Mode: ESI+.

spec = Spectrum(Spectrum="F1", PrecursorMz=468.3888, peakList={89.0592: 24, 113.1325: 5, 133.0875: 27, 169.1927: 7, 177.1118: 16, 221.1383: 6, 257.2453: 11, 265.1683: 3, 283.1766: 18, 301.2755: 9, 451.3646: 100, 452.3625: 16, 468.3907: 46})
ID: Ion formula probably C24H54NO7+. The call may need more than this one scan. Elutes at 8.6 min.

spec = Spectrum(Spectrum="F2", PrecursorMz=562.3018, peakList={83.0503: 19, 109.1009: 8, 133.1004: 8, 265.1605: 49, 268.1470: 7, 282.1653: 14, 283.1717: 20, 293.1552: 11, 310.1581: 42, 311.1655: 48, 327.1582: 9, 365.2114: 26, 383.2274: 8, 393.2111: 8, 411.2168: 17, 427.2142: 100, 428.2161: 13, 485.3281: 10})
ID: Small ions: 109.1009 C8H13+. Formula: undetermined. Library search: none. Elutes at 8.8 min.

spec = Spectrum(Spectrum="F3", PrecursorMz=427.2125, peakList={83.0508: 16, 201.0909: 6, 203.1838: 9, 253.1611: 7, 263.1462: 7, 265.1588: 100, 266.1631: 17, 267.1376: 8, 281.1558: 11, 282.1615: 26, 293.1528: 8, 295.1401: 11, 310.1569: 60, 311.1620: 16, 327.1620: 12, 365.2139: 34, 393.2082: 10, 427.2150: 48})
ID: Ion formula probably C25H31O6+. Confidence 0.81. Elutes at 8.8 min.
Peak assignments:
201.0909 C13H13O2+
265.1588 C19H21O+ loss of C6H10O5
267.1376 C18H19O2+ loss of C7H12O4
282.1615 C19H22O2+•
293.1528 C20H21O2+ loss of C5H10O4
310.1569 C20H22O3+•
427.2150 C25H31O6+ (precursor)

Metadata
Source: Euphorbia segetalis
Mass spectrometer: Maxis II q-TOF
Preparation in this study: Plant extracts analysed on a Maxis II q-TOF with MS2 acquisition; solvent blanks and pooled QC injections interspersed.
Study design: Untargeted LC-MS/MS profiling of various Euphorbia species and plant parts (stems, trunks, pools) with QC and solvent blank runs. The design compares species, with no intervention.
Project: Various plant parts
Tags: Euphorbia, LC-MS
Repository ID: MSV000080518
